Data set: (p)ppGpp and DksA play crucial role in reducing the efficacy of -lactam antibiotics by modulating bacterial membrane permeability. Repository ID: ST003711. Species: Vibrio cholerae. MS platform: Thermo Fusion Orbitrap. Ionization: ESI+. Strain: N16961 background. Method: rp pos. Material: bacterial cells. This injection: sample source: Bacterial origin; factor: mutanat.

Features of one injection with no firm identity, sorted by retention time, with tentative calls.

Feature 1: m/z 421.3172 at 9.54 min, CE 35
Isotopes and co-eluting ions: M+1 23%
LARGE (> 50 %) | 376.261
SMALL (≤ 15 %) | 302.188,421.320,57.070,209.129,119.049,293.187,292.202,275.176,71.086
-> Losses from the precursor: C2H7N to 376.261. Tentative formulas, best first: C23H41N4O3+ 0.86. Top candidate: [M+H]+ of C23H40N4O3. Under C23H41N4O3+: assigned ions: 376.261 C21H34N3O3+, 57.070 C4H9+.

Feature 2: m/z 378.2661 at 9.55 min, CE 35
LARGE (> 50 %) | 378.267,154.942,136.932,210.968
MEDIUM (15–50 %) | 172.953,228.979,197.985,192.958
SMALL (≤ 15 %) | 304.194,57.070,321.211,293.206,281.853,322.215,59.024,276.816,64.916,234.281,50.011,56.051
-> Ion formula probably C21H34N3O3+. The selected precursor is its M+2 isotope peak. The spectrum may be mixed.

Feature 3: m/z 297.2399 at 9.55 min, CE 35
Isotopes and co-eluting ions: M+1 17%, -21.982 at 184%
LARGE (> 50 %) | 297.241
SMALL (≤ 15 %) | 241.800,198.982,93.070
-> Composition C16H34NaO3+; not identified further. This ion alone may not settle the call.
